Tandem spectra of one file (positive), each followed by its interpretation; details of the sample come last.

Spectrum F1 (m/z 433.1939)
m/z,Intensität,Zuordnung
84.0458,533,
86.0981,9999,
87.1006,402,
88.0409,576,
101.0719,1398,C4H9N2O+
102.0551,1728,C4H8NO2+
115.0509,331,
127.0516,4675,C5H7N2O2+
130.0501,1689,C5H8NO3+
145.0625,1905,
148.0605,4453,C5H10NO4+
149.0655,338,
155.0474,416,
155.0814,313,
155.1200,402,
157.1325,316,
159.0761,466,C6H11N2O3+
173.0572,2468,C6H9N2O4+
174.0593,402,
183.1130,2951,C9H15N2O2+
184.0955,313,
185.0916,381,
201.1245,4509,C9H17N2O3+
202.1303,647,
203.1055,377,
223.1086,484,C11H15N2O3+
229.1187,729,C10H17N2O4+
239.1032,629,C11H15N2O4+
240.1359,1682,C11H18N3O3+
261.1455,4282,C11H21N2O5+
262.1476,370,
286.1390,352,
415.1917,579,
Annotation?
C17H29N4O9+; most likely C17H28N4O9 as [M+H]+. No structure assigned. Class: Polypeptides. Confidence 0.98. It comes off at 0.8 min.
Chance of each structure for C17H28N4O9 [M+H]+: CC(C)CC(NC(=O)C(CC(=O)O)NC(=O)CN)C(=O)NC(CCC(=O)O)C(=O)O (in silico) (0.15) | something else (0.85)

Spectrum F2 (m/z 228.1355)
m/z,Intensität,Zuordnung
70.0672,321,
84.0456,318,
84.0817,374,
85.0407,2717,C3H5N2O+
86.0975,792,C5H12N+
96.0833,618,
110.0722,510,C5H8N3+
113.0357,1085,C4H5N2O2+
113.1089,6284,
114.1111,355,
141.1035,9999,C7H13N2O+ (C3H5NO2 lost)
142.1062,467,
169.0999,2142,
211.1093,1808,C10H15N2O3+ (NH3 lost)
212.1081,365,
Best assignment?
C10H18N3O3+; most likely C10H17N3O3 as [M+H]+. No structure assigned. Class: Carboxylic acids and derivatives. Confidence 0.87. It comes off at 0.9 min.
Chance of each structure for C10H17N3O3 [M+H]+: Cordycedipeptide A, CCC(C)C1NC(=O)C(CC(N)=O)NC1=O (0.39) | CC(C)CC1NC(=O)C(CC(N)=O)NC1=O (0.20) | something else (0.41)

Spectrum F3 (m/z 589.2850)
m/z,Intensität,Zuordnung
105.0670,763,C3H9N2O2+
129.1036,516,C6H13N2O+
173.1298,656,C8H17N2O2+
187.1092,9999,C8H15N2O3+
188.1115,1147,
198.0902,524,
199.0730,402,
201.1259,369,
202.0821,2624,C7H12N3O4+
203.0671,575,C7H11N2O5+
240.0984,494,C10H14N3O4+
244.1309,413,C10H18N3O4+
257.1171,594,
259.1022,737,
268.0927,1297,
276.1178,476,
285.1203,3423,
286.1052,3720,C11H16N3O6+
286.1751,568,
287.1084,428,
299.1276,350,
303.1311,2370,
304.1202,1033,
340.1551,328,
356.1945,358,
357.1804,925,
358.1535,391,
366.1779,464,
374.2116,361,
375.1876,1575,
384.1878,1265,
385.1744,1460,
386.1783,402,
402.1992,630,
403.1855,826,
589.2914,380,precursor
What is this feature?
Ion formula probably C24H41N6O11+. Confidence 0.55. It comes off at 1.5 min.

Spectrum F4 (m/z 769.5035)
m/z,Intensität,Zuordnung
195.0035,9999,C3H9NaO6P+
198.9761,2890,
222.0161,638,
437.1917,592,C17H35NaO9P+
575.4995,2189,
577.5120,795,
597.4774,514,
599.5025,623,
766.4631,2944,
767.1562,2352,
767.4709,1277,
769.5020,1993,precursor
Which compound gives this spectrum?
Ion formula probably C40H75NaO10P+. It comes off at 6.6 min.

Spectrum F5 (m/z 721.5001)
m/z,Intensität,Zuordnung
83.0879,575,
95.0869,582,C7H11+
97.1035,482,
123.1163,595,C9H15+
135.1205,424,
195.0042,830,
219.2113,344,
237.2230,575,C16H29O+
239.2366,593,C16H31O+
311.2598,568,C19H35O3+
313.2715,655,
549.4883,9999,C35H65O4+
550.4926,4077,
551.4929,639,
577.5172,2417,
578.5261,1189,
Best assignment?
Ion formula probably C38H74O10P+. It comes off at 6.9 min.

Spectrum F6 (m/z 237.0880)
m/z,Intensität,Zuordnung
110.0721,1022,
118.0670,411,
128.0507,1561,C9H6N+
146.0608,9999,C9H8NO+ (C2H5NO3 lost)
147.0647,905,
Which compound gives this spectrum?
C11H13N2O4+; most likely C11H12N2O4 as [M+H]+. No structure assigned. Confidence 0.73. It comes off at 0.4 min.
Chance of each structure for C11H12N2O4 [M+H]+: 3-(3-hydroxy-2-oxo-2,3-dihydro-1H-indol-3-yl)-alanine, NC(CC1(O)C(=O)Nc2ccccc21)C(=O)O (0.22) | Formylkynurenine, NC(CC(=O)c1ccccc1NC=O)C(=O)O (0.11) | something else (0.67)

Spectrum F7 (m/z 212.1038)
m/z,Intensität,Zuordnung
70.0670,954,
125.0720,9999,C6H9N2O+ (C3H5NO2 lost)
126.0742,656,
153.0665,1025,C7H9N2O2+ (C2H5NO lost)
195.0788,1307,
Identity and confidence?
Ion formula C9H14N3O3+; adduct and structure open. This scan alone may not settle the call. Confidence 0.94. It comes off at 0.4 min.

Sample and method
Organism or sample type: Escherichia coli
Acquired on: impact HD
Preparation in this study: Dried culture extracted with methanol-water (4:1); UltiMate 3000 UPLC, Kinetex C18 1.7 um 50x2.1 mm column, Bruker maXis Impact Q-TOF, ESI positive mode.
Study design: An Akkermansia muciniphila biosynthetic gene cluster cloned in a vector (pCap05) was expressed in E. coli BL21. Extracts of BL21 cultures carrying the vector are compared with other cultures, the native Akkermansia, and media blanks to find the cluster's products.
This injection: strain: BL21; extract: methanol-water (4:1); genotype: carries pCap05 vector with Akkermansia BGC
Dataset: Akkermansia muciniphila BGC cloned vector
Keywords: Gut microbiome, Akkermansia muciniphila
